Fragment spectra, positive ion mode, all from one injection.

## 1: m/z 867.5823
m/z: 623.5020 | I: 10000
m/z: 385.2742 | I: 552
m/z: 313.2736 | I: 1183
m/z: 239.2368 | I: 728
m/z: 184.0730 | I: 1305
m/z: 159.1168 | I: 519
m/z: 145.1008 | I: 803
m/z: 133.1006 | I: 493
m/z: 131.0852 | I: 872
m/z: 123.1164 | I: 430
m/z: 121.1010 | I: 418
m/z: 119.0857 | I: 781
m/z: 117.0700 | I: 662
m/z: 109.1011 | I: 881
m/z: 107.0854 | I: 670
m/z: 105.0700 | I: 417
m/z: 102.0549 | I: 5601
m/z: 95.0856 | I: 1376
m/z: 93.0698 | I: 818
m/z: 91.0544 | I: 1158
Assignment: Probably PS 41:6, C47H80NO10P, as [M+NH4]+. (p = 0.75). Retention time: 45.6 min.
Peak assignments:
385.2742 C25H37O3+
313.2736 C19H37O3+
239.2368 C16H31O+
184.0730 C5H15NO4P+
159.1168 C12H15+
145.1008 C11H13+
133.1006 C10H13+
131.0852 C10H11+
123.1164 C9H15+
121.1010 C9H13+
119.0857 C9H11+
117.0700 C9H9+
109.1011 C8H13+
107.0854 C8H11+
105.0700 C8H9+
102.0549 C4H8NO2+
95.0856 C7H11+
93.0698 C7H9+
91.0544 C7H7+

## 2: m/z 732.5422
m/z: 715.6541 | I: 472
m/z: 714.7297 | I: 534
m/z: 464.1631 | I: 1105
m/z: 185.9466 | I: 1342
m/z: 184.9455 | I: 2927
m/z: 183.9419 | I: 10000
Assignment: Best ion formula, uncertain: C40H77NO8P+. The selected precursor is its M+2 isotope peak. Retention time: 46.2 min.

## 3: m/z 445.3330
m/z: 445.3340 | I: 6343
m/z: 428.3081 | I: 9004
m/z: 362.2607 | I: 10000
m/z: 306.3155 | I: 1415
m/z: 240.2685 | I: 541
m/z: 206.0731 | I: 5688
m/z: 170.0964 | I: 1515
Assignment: Tentative formulas, best first: C28H46ClN2+ (98% of fragment height). If right, neutral C28H45ClN2, [M+H]+. Assuming C28H46ClN2+: main product ions: 428.3081 C28H43ClN+, 362.2607 C23H37ClN+, 306.3155 C21H40N+, 240.2685 C16H34N+, 206.0731 C12H13ClN+, 170.0964 C12H12N+. Precursor loses NH3 to 428.3081. Retention time: 47.8 min.

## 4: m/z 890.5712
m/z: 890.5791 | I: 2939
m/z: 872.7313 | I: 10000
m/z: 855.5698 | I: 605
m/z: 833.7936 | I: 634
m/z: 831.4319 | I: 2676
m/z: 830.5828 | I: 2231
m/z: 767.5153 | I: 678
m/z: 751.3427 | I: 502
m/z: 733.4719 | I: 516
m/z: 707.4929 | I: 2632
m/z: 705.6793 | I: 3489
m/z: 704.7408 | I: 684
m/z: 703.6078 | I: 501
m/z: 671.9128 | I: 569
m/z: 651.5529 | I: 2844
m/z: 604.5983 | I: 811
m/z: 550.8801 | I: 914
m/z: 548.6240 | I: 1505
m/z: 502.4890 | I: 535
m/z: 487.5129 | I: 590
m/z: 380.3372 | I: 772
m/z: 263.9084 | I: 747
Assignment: Best ion formula, uncertain: C46H85NO13P+. This ion alone may not settle the call. Much of the strong signal is not assigned to this ion. Retention time: 47.2 min.

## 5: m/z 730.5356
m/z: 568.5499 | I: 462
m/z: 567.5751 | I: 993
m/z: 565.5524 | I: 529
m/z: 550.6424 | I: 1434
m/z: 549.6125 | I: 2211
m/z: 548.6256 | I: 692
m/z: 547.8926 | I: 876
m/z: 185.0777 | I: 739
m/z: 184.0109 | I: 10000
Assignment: Best ion formula, uncertain: C40H77NO8P+. This scan alone may not settle the call. Much of the strong signal is not assigned to this ion. Retention time: 46.7 min.

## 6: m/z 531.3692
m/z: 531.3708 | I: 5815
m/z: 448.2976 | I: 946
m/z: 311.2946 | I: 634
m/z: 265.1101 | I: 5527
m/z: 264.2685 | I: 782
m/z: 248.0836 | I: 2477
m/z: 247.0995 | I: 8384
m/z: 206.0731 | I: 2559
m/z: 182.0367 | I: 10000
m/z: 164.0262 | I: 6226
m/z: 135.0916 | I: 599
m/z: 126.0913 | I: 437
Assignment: Tentative formulas, best first: C32H52ClN2O2+ (98% of fragment height). Fragments with one fitting formula: 135.0916 C8H11N2+. Retention time: 47.2 min.

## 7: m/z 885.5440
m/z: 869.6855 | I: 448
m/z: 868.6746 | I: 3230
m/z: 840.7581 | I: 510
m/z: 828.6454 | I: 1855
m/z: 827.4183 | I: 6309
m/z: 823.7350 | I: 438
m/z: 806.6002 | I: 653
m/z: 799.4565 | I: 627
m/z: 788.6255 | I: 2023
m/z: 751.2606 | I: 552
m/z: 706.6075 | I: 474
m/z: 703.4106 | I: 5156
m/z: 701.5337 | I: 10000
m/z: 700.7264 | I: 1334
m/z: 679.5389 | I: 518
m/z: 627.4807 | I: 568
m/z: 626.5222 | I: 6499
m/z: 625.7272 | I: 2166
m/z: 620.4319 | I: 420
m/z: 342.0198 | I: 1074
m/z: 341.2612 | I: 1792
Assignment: Composition C47H82O13P+; not identified further. This scan alone may not settle the call. Retention time: 46.8 min.

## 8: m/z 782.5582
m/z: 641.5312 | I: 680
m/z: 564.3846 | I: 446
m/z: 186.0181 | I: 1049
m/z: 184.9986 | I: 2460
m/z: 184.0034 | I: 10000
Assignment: A weak lead: PC 36:5, C44H78NO8P, [M+H]+. The selected precursor is its M+2 isotope peak. (p = 0.56). Retention time: 46.9 min.

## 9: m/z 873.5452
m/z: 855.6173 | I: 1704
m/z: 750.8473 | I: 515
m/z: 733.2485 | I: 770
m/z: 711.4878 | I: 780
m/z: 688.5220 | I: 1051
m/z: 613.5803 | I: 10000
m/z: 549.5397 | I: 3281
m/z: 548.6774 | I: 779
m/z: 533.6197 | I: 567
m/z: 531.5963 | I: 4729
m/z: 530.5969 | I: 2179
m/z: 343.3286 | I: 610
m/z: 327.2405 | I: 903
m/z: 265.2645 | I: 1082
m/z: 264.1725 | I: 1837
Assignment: Best ion formula, uncertain: C46H82O13P+. This scan alone may not settle the call. Retention time: 47.2 min.

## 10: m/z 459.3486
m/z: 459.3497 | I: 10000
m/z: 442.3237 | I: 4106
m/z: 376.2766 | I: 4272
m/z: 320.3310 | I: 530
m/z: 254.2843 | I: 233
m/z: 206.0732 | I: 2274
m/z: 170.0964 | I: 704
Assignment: Best ion formula, uncertain: C29H48ClN2+. (p = 0.50). Retention time: 47.7 min.
Peak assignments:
459.3497 precursor
442.3237 C29H45ClN+ loss of NH3
376.2766 C24H39ClN+ loss of C5H9N
320.3310 C22H42N+ loss of C7H6ClN
254.2843 C17H36N+
206.0732 C12H13ClN+
170.0964 C12H12N+

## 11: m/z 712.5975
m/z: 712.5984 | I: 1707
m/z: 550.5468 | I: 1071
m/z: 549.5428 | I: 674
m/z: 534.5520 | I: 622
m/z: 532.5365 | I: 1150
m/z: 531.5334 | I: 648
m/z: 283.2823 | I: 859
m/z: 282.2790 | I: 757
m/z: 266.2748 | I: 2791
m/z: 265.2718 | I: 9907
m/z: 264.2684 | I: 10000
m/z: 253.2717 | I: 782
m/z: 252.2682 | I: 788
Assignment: Best ion formula, uncertain: C42H80NO7+. The selected precursor is its M+2 isotope peak. Retention time: 47.8 min.

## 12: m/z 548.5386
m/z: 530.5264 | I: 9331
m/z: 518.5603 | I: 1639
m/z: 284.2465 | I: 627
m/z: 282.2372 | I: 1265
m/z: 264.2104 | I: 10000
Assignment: Composition C36H70NO2+; not identified further. This scan alone may not settle the call. Retention time: 47.7 min.

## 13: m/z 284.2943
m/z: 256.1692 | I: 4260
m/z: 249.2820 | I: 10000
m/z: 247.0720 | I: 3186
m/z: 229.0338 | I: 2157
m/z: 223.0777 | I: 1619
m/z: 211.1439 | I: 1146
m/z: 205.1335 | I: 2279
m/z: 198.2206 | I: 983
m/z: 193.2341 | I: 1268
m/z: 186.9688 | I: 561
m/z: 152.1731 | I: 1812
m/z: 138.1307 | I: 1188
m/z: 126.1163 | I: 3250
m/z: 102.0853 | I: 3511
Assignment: Best ion formula, uncertain: C18H38NO+. Much of the strong signal is not assigned to this ion. Retention time: 46.0 min.

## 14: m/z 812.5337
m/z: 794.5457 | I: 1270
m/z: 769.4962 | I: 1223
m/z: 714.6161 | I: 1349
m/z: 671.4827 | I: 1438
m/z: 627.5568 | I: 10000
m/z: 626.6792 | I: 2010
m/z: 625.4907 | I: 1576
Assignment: Best ion formula, uncertain: C44H77NO10P+. The selected precursor is its M+2 isotope peak. Retention time: 45.9 min.

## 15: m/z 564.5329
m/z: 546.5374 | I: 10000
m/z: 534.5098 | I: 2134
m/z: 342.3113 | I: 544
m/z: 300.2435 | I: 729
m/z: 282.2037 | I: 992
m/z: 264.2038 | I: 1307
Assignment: Best ion formula, uncertain: C36H70NO3+. This scan alone may not settle the call. Much of the strong signal is not assigned to this ion. Retention time: 46.7 min.

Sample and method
Source: Mus musculus
Mass spectrometer: LTQ Orbitrap Velos
Extract: MPLEx chloroform/methanol, lipid phase
Time: 2 days
Material: brain cortex
Method: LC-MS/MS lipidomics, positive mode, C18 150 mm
Strain: C57BL/6J
Treatment: West Nile virus E218A mutant
Title: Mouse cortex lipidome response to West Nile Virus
Tags: omics, lipidomics, WNV
